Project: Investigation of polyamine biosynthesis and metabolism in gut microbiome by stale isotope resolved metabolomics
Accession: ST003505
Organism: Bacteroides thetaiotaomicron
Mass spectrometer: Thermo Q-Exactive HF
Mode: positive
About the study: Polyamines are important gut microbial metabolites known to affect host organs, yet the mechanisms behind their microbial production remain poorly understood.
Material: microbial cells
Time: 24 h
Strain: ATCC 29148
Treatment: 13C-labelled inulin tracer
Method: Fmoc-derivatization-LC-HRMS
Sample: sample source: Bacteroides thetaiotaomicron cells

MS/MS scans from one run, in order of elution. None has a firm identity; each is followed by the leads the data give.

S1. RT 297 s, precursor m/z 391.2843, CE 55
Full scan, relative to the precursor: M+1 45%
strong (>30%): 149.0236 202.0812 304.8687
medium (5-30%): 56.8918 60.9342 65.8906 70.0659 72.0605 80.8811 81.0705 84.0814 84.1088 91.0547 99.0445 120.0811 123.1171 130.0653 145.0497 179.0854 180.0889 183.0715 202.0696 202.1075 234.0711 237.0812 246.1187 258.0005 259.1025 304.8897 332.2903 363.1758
By mass alone: 149.0236 C8H5O3+, 130.0653 C9H8N+, 123.1171 C9H15+, 120.0811 C8H10N+, 99.0445 C5H7O2+, 91.0547 C7H7+, 84.0814 C5H10N+, 81.0705 C6H9+, 70.0659 C4H8N+. No confident formula. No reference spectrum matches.

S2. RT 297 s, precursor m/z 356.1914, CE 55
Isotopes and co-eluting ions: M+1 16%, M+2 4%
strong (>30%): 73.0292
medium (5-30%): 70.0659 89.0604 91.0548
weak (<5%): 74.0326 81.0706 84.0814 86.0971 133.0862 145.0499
Tentative composition C14H30NO9+. Estimated probability 0.55.
Ranked candidates for C14H26O9 [M+NH4]+: O=C(O)CCOCCOCCOCCOCCOCCC(=O)O (0.24); O=C(O)CCC(=O)OCCOCCOCCOCCOCCO (0.11); other (0.65)
Assigned peaks: 91.0548 C7H7+; 89.0604 C4H9O2+; 73.0292 C3H5O2+

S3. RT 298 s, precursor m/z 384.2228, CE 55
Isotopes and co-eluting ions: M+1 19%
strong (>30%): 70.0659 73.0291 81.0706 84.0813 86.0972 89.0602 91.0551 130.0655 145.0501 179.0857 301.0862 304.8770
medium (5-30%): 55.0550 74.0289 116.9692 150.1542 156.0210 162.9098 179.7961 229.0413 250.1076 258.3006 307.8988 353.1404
By mass alone: 145.0501 C6H9O4+, 130.0655 C9H8N+, 91.0551 C7H7+, 89.0602 C4H9O2+, 86.0972 C5H12N+, 84.0813 C5H10N+, 81.0706 C6H9+, 73.0291 C3H5O2+. No confident formula. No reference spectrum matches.

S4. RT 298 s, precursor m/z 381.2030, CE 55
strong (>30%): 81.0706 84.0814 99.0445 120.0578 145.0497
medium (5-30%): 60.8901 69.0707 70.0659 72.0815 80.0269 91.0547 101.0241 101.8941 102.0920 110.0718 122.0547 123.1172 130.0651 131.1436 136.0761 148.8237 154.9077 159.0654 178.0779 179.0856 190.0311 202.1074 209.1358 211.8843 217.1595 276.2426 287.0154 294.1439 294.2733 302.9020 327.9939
By mass alone: 136.0761 C8H10NO+, 131.1436 C8H19O+, 123.1172 C9H15+, 110.0718 C5H8N3+, 102.0920 C5H12NO+, 101.0241 C4H5O3+, 99.0445 C5H7O2+, 91.0547 C7H7+, 84.0814 C5H10N+, 81.0706 C6H9+, 72.0815 C4H10N+, 70.0659 C4H8N+. No confident formula. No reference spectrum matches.

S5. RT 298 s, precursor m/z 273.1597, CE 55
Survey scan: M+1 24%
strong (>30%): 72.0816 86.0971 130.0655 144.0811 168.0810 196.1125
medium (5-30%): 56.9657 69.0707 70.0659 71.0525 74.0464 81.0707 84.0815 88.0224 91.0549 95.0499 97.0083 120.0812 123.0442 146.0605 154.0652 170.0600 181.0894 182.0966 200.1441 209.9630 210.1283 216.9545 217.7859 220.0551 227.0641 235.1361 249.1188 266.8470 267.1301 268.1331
Precursor loses C3H9NO2 to 182.0966. Candidate ion formulas, none certain: C16H21N2O2+ (score 0.65, explains 61%). Top candidate: [M+H]+ of C16H20N2O2. Assuming C16H21N2O2+: main product ions: 210.1283 C15H16N+, 200.1441 C14H18N+, 196.1125 C14H14N+, 182.0966 C13H12N+, 170.0600 C11H8NO+, 168.0810 C12H10N+, 154.0652 C11H8N+, 146.0605 C9H8NO+, 144.0811 C10H10N+, 130.0655 C9H8N+, 123.0442 C7H7O2+, 120.0812 C8H10N+, 95.0499 C6H7O+, 91.0549 C7H7+, 86.0971 C5H12N+, 84.0815 C5H10N+, 81.0707 C6H9+, 72.0816 C4H10N+, 70.0659 C4H8N+, 69.0707 C5H9+. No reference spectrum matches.

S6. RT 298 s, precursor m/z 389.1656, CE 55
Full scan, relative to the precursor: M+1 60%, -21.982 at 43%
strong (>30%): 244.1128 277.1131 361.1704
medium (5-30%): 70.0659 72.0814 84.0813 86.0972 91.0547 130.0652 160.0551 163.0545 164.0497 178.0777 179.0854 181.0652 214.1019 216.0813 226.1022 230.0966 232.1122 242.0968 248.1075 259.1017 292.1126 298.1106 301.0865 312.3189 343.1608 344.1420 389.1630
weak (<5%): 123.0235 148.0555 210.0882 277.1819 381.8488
Precursor loses CH2O2 to 343.1608. By mass alone: 130.0652 C9H8N+, 91.0547 C7H7+, 86.0972 C5H12N+, 84.0813 C5H10N+, 72.0814 C4H10N+. No confident formula. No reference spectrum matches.

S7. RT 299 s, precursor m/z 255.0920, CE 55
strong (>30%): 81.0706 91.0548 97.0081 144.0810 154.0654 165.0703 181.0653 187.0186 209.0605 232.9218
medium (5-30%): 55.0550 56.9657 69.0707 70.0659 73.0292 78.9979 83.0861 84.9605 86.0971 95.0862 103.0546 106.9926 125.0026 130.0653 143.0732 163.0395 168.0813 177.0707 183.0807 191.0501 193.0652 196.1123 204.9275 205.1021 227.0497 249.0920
By mass alone: 130.0653 C9H8N+, 103.0546 C8H7+, 95.0862 C7H11+, 91.0548 C7H7+, 86.0971 C5H12N+, 83.0861 C6H11+, 81.0706 C6H9+, 73.0292 C3H5O2+, 70.0659 C4H8N+. No confident formula. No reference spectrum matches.

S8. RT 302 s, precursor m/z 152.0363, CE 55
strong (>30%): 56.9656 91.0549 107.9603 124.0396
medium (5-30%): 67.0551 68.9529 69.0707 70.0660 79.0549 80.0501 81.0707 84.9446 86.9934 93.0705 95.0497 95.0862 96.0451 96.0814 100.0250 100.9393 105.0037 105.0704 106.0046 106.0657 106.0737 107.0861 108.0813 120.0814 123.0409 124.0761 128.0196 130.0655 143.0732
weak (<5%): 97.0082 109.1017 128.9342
By mass alone: 124.0396 C6H6NO2+, 96.0451 C5H6NO+, 80.0501 C5H6N+. No confident formula. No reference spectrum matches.
